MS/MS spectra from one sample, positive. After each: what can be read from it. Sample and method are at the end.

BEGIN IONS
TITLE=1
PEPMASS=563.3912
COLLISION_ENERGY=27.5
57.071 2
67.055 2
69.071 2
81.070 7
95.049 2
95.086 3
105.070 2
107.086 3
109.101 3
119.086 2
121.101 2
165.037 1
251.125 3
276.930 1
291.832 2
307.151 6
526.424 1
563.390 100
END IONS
Ranked ion formulas (unconfirmed): C31H56NaO7+, score 0.27. Fragments with one fitting formula: 121.101 C9H13+, 119.086 C9H11+, 109.101 C8H13+, 107.086 C8H11+, 105.070 C8H9+, 95.086 C7H11+, 95.049 C6H7O+, 81.070 C6H9+, 69.071 C5H9+, 67.055 C5H7+.

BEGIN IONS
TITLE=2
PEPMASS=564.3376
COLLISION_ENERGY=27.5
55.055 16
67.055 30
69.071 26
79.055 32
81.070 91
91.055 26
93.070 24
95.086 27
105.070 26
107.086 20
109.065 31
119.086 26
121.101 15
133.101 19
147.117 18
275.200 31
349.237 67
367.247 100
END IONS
Tentatively the lipid MGMG 18:3;O2 (C27H46O11, [M+NH4]+).
Peak assignments: 55.055 C4H7+; 67.055 C5H7+; 69.071 C5H9+; 79.055 C6H7+; 81.070 C6H9+; 91.055 C7H7+; 93.070 C7H9+; 95.086 C7H11+; 105.070 C8H9+; 107.086 C8H11+; 109.065 C7H9O+; 119.086 C9H11+; 121.101 C9H13+; 133.101 C10H13+; 147.117 C11H15+; 275.200 C18H27O2+; 367.247 C21H35O5+ (C6H15NO6 lost)

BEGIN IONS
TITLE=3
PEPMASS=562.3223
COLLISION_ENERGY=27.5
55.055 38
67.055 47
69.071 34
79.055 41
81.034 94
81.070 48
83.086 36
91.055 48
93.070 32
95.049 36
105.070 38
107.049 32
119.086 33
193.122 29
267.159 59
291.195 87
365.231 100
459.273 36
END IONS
Ion C27H48NO11+, likely [M+NH4]+ of C27H44O11; structure open.
Peak assignments: 55.055 C4H7+; 67.055 C5H7+; 69.071 C5H9+; 79.055 C6H7+; 81.034 C5H5O+; 81.070 C6H9+; 83.086 C6H11+; 91.055 C7H7+; 93.070 C7H9+; 95.049 C6H7O+; 105.070 C8H9+; 107.049 C7H7O+; 119.086 C9H11+; 193.122 C12H17O2+; 267.159 C15H23O4+; 291.195 C18H27O3+; 365.231 C21H33O5+ (C6H15NO6 lost)

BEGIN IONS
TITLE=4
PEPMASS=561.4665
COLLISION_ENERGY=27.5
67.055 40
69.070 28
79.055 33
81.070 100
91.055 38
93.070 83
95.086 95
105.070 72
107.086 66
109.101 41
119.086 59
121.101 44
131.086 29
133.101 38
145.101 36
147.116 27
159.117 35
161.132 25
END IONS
Ion formula probably C39H61O2+.
Peak assignments: 67.055 C5H7+; 69.070 C5H9+; 79.055 C6H7+; 81.070 C6H9+; 91.055 C7H7+; 93.070 C7H9+; 95.086 C7H11+; 105.070 C8H9+; 107.086 C8H11+; 109.101 C8H13+; 119.086 C9H11+; 121.101 C9H13+; 131.086 C10H11+; 133.101 C10H13+; 145.101 C11H13+; 147.116 C11H15+; 159.117 C12H15+; 161.132 C12H17+

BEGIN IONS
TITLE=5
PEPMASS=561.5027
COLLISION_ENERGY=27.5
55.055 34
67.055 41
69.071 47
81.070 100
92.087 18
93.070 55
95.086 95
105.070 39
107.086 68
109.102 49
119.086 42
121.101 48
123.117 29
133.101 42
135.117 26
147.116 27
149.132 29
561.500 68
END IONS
Ion formula probably C40H65O+.
Structure candidates, most likely first: CC(C)=CCCC(C)=CCCC(C)=CCCC(C)=CC=CC=C(C)CCC=C(C)CCC1=C(C)CCC(O)C1(C)C as [M+H]+: 7%; CC(=CCO)CCC=C(C)CCC=C(C)CCC=C(C)CCC=C(C)CCC=C(C)CCC=C(C)CCC1OC1(C)C as [M+H-H2O]+: 4%; none of these: 89%
Peak assignments: 55.055 C4H7+; 67.055 C5H7+; 69.071 C5H9+; 81.070 C6H9+; 93.070 C7H9+; 95.086 C7H11+; 105.070 C8H9+; 107.086 C8H11+; 109.102 C8H13+; 119.086 C9H11+; 121.101 C9H13+; 123.117 C9H15+; 133.101 C10H13+; 135.117 C10H15+; 147.116 C11H15+; 149.132 C11H17+; 561.500 C40H65O+ (precursor)

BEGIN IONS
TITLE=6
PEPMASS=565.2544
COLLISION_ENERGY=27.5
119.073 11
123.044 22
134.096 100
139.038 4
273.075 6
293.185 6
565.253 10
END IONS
Ranked ion formulas (unconfirmed): C31H37N2O8+, score 0.28. Fragments with one fitting formula: 134.096 C9H12N+, 123.044 C7H7O2+.

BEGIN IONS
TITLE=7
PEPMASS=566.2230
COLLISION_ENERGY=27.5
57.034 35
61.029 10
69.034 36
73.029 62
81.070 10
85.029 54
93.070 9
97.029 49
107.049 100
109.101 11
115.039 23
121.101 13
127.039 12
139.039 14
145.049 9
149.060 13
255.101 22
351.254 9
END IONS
Ion C27H36NO12+, likely [M+NH4]+ of C27H32O12; structure open.
Peak assignments: 57.034 C3H5O+; 61.029 C2H5O2+; 69.034 C4H5O+; 73.029 C3H5O2+; 81.070 C6H9+; 85.029 C4H5O2+; 93.070 C7H9+; 97.029 C5H5O2+; 107.049 C7H7O+; 109.101 C8H13+; 115.039 C5H7O3+; 121.101 C9H13+; 127.039 C6H7O3+; 139.039 C7H7O3+; 145.049 C6H9O4+; 149.060 C9H9O2+; 255.101 C16H15O3+

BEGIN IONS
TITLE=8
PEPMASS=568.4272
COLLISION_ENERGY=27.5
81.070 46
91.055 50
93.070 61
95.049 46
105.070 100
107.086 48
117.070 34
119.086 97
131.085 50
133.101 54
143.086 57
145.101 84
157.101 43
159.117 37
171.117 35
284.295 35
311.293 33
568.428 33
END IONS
Fragments with one fitting formula: 171.117 C13H15+, 159.117 C12H15+, 157.101 C12H13+, 145.101 C11H13+, 143.086 C11H11+, 133.101 C10H13+, 131.085 C10H11+, 119.086 C9H11+, 117.070 C9H9+, 107.086 C8H11+, 105.070 C8H9+, 95.049 C6H7O+, 93.070 C7H9+, 91.055 C7H7+, 81.070 C6H9+. Commonly read as 91.055 (benzyl or tropylium), though other structures fit.

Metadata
Organism listed for the study: Cercis glabra
Instrument: Q Exactive
Project: Reference metabolome of Cercis glabra, several tissues, redundant spectra removed
